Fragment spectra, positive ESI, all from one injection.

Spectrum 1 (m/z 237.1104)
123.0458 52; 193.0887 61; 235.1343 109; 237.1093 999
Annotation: Composition C11H18NaO4+; not identified further. Another ion of the same compound would help confirm this. Retention time: 3.2 min.

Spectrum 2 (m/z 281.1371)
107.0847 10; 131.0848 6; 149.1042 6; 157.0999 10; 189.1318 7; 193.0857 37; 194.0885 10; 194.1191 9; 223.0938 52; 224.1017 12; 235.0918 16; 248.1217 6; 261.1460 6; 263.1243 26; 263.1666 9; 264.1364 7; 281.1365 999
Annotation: Best ion formula, uncertain: C13H22NaO5+. A better scan would help confirm this. Confidence 0.67. Retention time: 3.1 min.
Annotated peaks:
m/z 281.1365 C13H22NaO5+ (precursor)
m/z 263.1243 C13H20NaO4+
m/z 223.0938 C10H16NaO4+
m/z 193.0857 C11H13O3+
m/z 131.0848 C10H11+
m/z 107.0847 C8H11+

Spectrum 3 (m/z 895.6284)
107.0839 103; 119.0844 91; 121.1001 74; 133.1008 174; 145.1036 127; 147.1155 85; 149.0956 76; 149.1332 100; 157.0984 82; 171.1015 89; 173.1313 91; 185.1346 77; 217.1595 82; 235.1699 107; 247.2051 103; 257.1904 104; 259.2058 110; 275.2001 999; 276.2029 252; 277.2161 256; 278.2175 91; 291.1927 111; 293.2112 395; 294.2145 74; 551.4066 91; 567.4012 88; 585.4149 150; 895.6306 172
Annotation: By mass alone: 149.1332 C11H17+, 133.1008 C10H13+. Retention time: 5.0 min.

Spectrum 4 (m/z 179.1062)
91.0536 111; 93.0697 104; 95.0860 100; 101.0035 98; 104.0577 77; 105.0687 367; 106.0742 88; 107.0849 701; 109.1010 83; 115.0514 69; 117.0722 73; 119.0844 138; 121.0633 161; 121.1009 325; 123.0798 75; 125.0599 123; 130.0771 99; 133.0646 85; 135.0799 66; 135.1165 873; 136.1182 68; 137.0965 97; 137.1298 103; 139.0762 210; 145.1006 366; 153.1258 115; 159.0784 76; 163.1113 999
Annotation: Composition C11H15O2+; not identified further. Confidence 1.00. Retention time: 3.2 min.
Annotated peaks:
m/z 139.0762 C8H11O2+
m/z 137.0965 C9H13O+
m/z 135.1165 C10H15+
m/z 135.0799 C9H11O+
m/z 133.0646 C9H9O+
m/z 125.0599 C7H9O2+
m/z 123.0798 C8H11O+
m/z 121.1009 C9H13+
m/z 119.0844 C9H11+
m/z 109.1010 C8H13+
m/z 107.0849 C8H11+
m/z 105.0687 C8H9+
m/z 95.0860 C7H11+
m/z 93.0697 C7H9+
m/z 91.0536 C7H7+

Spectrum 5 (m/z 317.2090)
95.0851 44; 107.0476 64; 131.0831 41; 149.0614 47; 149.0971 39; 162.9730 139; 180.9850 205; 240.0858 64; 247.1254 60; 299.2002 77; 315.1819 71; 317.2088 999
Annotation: Best ion formula, uncertain: C18H30NaO3+. A better scan would help confirm this. Retention time: 4.4 min.

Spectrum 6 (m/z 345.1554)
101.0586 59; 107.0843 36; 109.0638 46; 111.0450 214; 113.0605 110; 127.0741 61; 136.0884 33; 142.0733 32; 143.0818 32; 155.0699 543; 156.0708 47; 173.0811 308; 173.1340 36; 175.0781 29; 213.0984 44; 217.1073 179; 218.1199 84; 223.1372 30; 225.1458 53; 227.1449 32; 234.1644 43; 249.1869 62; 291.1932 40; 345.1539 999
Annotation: Best ion formula, uncertain: C16H25O8+. Confidence 0.67. Retention time: 3.1 min.
Annotated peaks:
m/z 345.1539 C16H25O8+ (precursor)
m/z 217.1073 C10H17O5+
m/z 173.0811 C8H13O4+
m/z 155.0699 C8H11O3+
m/z 113.0605 C6H9O2+
m/z 111.0450 C6H7O2+
m/z 109.0638 C7H9O+
m/z 101.0586 C5H9O2+

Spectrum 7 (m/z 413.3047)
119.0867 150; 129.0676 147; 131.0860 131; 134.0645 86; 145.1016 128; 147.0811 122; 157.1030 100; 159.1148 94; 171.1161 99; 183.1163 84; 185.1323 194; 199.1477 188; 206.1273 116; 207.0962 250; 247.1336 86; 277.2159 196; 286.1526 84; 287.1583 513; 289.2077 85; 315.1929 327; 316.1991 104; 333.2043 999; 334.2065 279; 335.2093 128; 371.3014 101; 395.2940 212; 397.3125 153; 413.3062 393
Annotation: Best ion formula, uncertain: C27H41O3+. Some main peaks are unassigned, so the spectrum may be mixed. Retention time: 5.0 min.

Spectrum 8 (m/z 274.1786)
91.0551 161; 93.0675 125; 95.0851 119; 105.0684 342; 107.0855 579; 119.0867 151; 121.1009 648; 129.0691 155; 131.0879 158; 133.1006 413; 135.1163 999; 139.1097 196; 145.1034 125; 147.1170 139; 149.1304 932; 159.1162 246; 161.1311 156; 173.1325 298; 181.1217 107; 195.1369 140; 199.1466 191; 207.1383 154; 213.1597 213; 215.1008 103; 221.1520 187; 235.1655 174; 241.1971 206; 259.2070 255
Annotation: Best ion formula, uncertain: C17H24NO2+. A better scan would help confirm this. Confidence 0.72. Retention time: 4.5 min.
Annotated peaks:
m/z 221.1520 C14H21O2+
m/z 207.1383 C13H19O2+
m/z 199.1466 C15H19+
m/z 195.1369 C12H19O2+
m/z 181.1217 C11H17O2+
m/z 173.1325 C13H17+
m/z 159.1162 C12H15+
m/z 147.1170 C11H15+
m/z 135.1163 C10H15+
m/z 133.1006 C10H13+
m/z 129.0691 C10H9+
m/z 121.1009 C9H13+
m/z 107.0855 C8H11+
m/z 95.0851 C7H11+
m/z 91.0551 C7H7+

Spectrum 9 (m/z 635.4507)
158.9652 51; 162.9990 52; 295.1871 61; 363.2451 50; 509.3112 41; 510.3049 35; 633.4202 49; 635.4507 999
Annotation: Composition C35H64NaO8+; not identified further. A better scan would help confirm this. Retention time: 11.5 min.

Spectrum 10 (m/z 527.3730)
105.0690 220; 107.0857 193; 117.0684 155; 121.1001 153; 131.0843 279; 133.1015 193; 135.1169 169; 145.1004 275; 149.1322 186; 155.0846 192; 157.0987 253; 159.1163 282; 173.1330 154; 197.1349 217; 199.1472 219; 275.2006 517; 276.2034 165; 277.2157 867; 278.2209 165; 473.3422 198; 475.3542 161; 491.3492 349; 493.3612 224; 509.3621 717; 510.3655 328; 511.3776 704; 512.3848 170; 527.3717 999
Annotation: Composition C33H51O5+; not identified further. A better scan would help confirm this. Confidence 0.90. Retention time: 5.0 min.
Annotated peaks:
m/z 527.3717 C33H51O5+ (precursor)
m/z 509.3621 C33H49O4+
m/z 491.3492 C33H47O3+
m/z 473.3422 C33H45O2+
m/z 277.2157 C18H29O2+
m/z 275.2006 C18H27O2+
m/z 199.1472 C15H19+
m/z 173.1330 C13H17+
m/z 159.1163 C12H15+
m/z 155.0846 C12H11+
m/z 149.1322 C11H17+
m/z 145.1004 C11H13+
m/z 135.1169 C10H15+
m/z 133.1015 C10H13+
m/z 121.1001 C9H13+
m/z 107.0857 C8H11+
m/z 105.0690 C8H9+

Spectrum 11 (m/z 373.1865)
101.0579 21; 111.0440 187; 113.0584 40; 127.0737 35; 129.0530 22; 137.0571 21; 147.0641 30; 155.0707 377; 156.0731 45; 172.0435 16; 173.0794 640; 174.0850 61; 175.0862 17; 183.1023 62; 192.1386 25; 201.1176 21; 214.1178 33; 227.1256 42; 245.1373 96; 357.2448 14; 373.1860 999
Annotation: By mass alone: 155.0707 C8H11O3+. Formula candidates: C19H25N4O4+, score 0.11. Retention time: 3.4 min.

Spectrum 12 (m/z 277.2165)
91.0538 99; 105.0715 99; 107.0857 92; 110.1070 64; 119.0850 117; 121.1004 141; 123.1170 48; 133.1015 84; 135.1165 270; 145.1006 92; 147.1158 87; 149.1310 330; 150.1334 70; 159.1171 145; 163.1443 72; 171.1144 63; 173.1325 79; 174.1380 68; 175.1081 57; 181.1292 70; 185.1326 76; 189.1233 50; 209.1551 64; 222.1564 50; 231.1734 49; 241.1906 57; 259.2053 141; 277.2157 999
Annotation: Composition C18H29O2+; not identified further. Confidence 1.00. Retention time: 4.4 min.
Annotated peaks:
m/z 277.2157 C18H29O2+ (precursor)
m/z 259.2053 C18H27O+
m/z 231.1734 C16H23O+
m/z 173.1325 C13H17+
m/z 159.1171 C12H15+
m/z 147.1158 C11H15+
m/z 145.1006 C11H13+
m/z 135.1165 C10H15+
m/z 133.1015 C10H13+
m/z 123.1170 C9H15+
m/z 121.1004 C9H13+
m/z 119.0850 C9H11+
m/z 107.0857 C8H11+
m/z 91.0538 C7H7+

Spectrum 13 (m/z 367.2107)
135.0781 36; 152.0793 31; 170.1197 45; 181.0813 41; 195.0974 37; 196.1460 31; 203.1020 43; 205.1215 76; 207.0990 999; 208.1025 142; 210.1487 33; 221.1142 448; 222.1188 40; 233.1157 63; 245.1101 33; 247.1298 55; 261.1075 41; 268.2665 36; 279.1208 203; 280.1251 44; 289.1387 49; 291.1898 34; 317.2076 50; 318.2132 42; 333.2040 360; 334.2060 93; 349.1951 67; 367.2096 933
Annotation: A weak lead: FA 18:2;O4, C18H32O6, [M+Na]+. Confidence 0.53. Retention time: 3.8 min.
Annotated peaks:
m/z 367.2096 C18H32NaO6+ (precursor)
m/z 279.1208 C13H20NaO5+
m/z 247.1298 C13H20NaO3+
m/z 233.1157 C12H18NaO3+
m/z 221.1142 C11H18NaO3+
m/z 207.0990 C10H16NaO3+

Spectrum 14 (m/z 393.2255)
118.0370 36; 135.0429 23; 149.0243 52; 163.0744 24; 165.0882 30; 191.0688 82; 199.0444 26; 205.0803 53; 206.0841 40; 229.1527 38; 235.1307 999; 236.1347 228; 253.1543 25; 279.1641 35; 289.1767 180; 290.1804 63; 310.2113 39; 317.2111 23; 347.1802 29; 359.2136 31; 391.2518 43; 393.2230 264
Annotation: C20H34NaO6+; most likely C20H34O6 as [M+Na]+. No structure assigned. Confidence 0.74. Retention time: 3.9 min.
Annotated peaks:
m/z 393.2230 C20H34NaO6+ (precursor)
m/z 289.1767 C16H26NaO3+
m/z 235.1307 C12H20NaO3+
m/z 191.0688 C9H12NaO3+
m/z 149.0243 C8H5O3+

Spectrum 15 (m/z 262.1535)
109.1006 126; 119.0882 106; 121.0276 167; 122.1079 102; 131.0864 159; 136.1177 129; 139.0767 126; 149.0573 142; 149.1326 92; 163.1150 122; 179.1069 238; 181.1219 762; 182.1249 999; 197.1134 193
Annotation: By mass alone: 149.1326 C11H17+, 109.1006 C8H13+. Retention time: 3.3 min.

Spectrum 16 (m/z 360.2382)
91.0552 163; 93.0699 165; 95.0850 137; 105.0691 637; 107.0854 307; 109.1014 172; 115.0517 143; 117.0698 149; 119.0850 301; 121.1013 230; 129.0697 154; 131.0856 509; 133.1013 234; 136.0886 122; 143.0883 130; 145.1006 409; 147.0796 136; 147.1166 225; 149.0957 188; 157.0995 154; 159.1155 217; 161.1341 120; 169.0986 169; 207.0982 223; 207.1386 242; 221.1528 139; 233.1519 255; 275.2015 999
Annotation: Best ion formula, uncertain: C18H34NO6+. Another ion of the same compound would help confirm this. Confidence 0.63. Retention time: 3.4 min.
Annotated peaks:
m/z 233.1519 C15H21O2+
m/z 149.0957 C10H13O+
m/z 147.1166 C11H15+
m/z 147.0796 C10H11O+
m/z 145.1006 C11H13+
m/z 136.0886 C9H12O+•
m/z 133.1013 C10H13+
m/z 131.0856 C10H11+
m/z 129.0697 C10H9+
m/z 121.1013 C9H13+
m/z 119.0850 C9H11+
m/z 117.0698 C9H9+
m/z 109.1014 C8H13+
m/z 107.0854 C8H11+
m/z 105.0691 C8H9+
m/z 95.0850 C7H11+
m/z 93.0699 C7H9+
m/z 91.0552 C7H7+

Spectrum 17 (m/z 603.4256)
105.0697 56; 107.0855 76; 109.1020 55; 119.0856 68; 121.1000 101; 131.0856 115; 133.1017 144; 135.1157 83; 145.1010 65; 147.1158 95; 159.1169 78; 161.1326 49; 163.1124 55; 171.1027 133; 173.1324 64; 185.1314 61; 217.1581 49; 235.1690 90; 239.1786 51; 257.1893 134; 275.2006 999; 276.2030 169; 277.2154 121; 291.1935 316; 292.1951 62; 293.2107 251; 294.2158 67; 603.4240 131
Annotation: Best ion formula, uncertain: C36H59O7+. Another ion of the same compound would help confirm this. Confidence 0.84. Retention time: 4.9 min.
Annotated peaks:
m/z 603.4240 C36H59O7+ (precursor)
m/z 293.2107 C18H29O3+
m/z 291.1935 C18H27O3+
m/z 277.2154 C18H29O2+
m/z 275.2006 C18H27O2+
m/z 257.1893 C18H25O+
m/z 239.1786 C18H23+
m/z 235.1690 C15H23O2+
m/z 217.1581 C15H21O+
m/z 185.1314 C14H17+
m/z 173.1324 C13H17+
m/z 163.1124 C11H15O+
m/z 161.1326 C12H17+
m/z 159.1169 C12H15+
m/z 147.1158 C11H15+
m/z 145.1010 C11H13+
m/z 135.1157 C10H15+
m/z 133.1017 C10H13+
m/z 131.0856 C10H11+
m/z 121.1000 C9H13+
m/z 119.0856 C9H11+
m/z 109.1020 C8H13+
m/z 107.0855 C8H11+
m/z 105.0697 C8H9+

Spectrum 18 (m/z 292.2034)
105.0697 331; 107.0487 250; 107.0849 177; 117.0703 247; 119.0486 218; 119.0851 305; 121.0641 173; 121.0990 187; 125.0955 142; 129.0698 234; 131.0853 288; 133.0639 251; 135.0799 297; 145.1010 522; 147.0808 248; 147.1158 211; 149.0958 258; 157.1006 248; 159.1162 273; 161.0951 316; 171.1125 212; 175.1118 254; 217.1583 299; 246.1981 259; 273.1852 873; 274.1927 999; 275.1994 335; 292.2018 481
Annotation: Precursor loses H2O to 274.1927, CH2O2 to 246.1981. Formula candidates: C16H26N3O2+, score 0.75. If right, neutral C16H25N3O2, [M+H]+. Assuming C16H26N3O2+: peaks explained: 274.1927 C16H24N3O+, 217.1583 C15H21O+, 175.1118 C12H15O+, 171.1125 C8H15N2O2+, 161.0951 C11H13O+, 159.1162 C12H15+, 157.1006 C12H13+, 149.0958 C10H13O+, 147.1158 C11H15+, 147.0808 C10H11O+, 145.1010 C11H13+, 135.0799 C9H11O+, 133.0639 C9H9O+, 131.0853 C10H11+, 129.0698 C10H9+, 125.0955 C8H13O+, 121.0641 C8H9O+, 119.0851 C9H11+, 119.0486 C8H7O+, 117.0703 C9H9+, 107.0849 C8H11+, 107.0487 C7H7O+, 105.0697 C8H9+. Retention time: 3.5 min.

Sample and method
Species: Cyanobacteria
Mass spectrometer: maXis
Study: Cyanobacteria Plate 32 33 34
MassIVE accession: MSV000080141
